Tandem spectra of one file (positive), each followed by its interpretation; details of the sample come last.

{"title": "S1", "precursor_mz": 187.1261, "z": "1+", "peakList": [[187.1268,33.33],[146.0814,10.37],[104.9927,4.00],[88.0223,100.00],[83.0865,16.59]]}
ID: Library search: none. No formula scored well. Low-mass fragments fit 83.0865 C6H11+. Retention 9.4 min.

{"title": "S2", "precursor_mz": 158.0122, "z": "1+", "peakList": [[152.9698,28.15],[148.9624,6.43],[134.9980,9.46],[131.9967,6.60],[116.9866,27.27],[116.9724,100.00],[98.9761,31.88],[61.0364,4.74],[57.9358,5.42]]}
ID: Reads as inorganic or metal-containing ion. Retention 9.5 min.

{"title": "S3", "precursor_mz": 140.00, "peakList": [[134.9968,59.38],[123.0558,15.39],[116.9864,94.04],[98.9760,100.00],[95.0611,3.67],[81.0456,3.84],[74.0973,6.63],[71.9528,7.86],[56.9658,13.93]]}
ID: Reads as inorganic or metal-containing ion. Retention 9.6 min.

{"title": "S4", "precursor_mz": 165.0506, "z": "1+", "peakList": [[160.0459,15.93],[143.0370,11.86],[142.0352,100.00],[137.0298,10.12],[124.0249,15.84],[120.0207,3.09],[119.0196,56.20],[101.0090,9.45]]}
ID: Likely magnesium adduct ion: MgC6H9N2O2+. Retention 9.6 min.

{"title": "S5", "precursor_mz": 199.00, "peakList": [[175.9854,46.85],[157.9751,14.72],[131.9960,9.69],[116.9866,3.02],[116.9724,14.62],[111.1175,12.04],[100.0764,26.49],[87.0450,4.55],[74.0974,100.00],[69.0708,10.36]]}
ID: Reads as metal adduct ion. Retention 9.7 min.

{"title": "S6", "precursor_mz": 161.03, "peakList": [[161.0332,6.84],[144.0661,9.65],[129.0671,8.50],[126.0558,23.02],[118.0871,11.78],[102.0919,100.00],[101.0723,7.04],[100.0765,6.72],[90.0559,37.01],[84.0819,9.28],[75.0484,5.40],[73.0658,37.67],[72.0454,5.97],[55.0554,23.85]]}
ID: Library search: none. No formula scored well. Low-mass fragments fit 90.0559 C3H8NO2+. Retention 9.7 min.

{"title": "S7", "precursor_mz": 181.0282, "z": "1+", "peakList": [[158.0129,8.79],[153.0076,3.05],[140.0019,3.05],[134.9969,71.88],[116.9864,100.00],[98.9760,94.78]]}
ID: Likely calcium adduct ion: CaC6H9N2O2+. Retention 9.6 min.

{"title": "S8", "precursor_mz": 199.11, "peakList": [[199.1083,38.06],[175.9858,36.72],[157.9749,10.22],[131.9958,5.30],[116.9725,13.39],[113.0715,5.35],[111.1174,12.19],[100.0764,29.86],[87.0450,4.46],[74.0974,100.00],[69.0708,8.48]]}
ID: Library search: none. No formula scored well. Low-mass fragments fit 113.0715 C5H9N2O+, 111.1174 C8H15+, 100.0764 C5H10NO+, 74.0974 C4H12N+, 69.0708 C5H9+. Retention 9.8 min.

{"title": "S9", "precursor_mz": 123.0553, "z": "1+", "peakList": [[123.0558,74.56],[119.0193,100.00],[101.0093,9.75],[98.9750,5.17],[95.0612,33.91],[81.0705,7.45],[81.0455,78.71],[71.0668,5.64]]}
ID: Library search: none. No formula scored well. Low-mass fragments fit 95.0612 C5H7N2+, 81.0455 C4H5N2+. Retention 9.6 min.

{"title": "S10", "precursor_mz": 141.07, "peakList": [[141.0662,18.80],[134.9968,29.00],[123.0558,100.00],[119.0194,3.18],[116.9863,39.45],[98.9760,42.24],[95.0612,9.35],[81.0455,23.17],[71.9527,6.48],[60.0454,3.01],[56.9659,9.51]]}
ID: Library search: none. No formula scored well. Retention 9.6 min.

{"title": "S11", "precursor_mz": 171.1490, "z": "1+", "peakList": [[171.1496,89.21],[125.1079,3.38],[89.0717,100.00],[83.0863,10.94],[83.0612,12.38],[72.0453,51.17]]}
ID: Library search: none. No formula scored well. Low-mass fragments fit 89.0717 C3H9N2O+, 83.0863 C6H11+, 83.0612 C4H7N2+, 72.0453 C3H6NO+. Retention 9.7 min.

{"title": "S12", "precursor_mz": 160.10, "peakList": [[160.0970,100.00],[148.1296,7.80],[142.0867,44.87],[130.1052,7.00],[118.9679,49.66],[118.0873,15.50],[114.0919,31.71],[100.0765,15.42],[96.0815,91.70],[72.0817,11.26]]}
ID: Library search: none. No formula scored well. Retention 9.5 min.

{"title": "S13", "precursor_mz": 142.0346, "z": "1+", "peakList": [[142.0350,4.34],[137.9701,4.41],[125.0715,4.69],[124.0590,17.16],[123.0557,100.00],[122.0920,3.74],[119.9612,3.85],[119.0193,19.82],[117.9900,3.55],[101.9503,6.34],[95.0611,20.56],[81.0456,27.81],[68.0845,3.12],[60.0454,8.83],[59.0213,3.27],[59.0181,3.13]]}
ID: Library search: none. No formula scored well. Retention 9.7 min.

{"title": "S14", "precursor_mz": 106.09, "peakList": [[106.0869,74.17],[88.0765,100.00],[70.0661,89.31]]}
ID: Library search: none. No formula scored well. Retention 9.5 min.

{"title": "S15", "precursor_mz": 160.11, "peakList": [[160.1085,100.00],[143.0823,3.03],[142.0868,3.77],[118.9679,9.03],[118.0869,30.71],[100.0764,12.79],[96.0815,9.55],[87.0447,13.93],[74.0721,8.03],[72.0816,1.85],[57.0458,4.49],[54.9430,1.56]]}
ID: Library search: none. No formula scored well. Low-mass fragments fit 118.0869 C5H12NO2+, 100.0764 C5H10NO+, 96.0815 C6H10N+, 87.0447 C4H7O2+, 74.0721 C2H8N3+, 72.0816 C4H10N+, 57.0458 C2H5N2+. Retention 9.5 min.

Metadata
Organism or sample type: Solirubrobacter_sp
Instrument: Q Exactive
Preparation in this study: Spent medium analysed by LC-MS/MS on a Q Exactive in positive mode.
Sample metadata: strain: URHD0082; material: spent medium; method: Q Exactive, positive mode, LC-MS/MS; treatment: bacterial isolate incubation in plant exudates
Data set: Avena isolates exudates uptake
Keywords: Avena, isolates, exudates, uptake
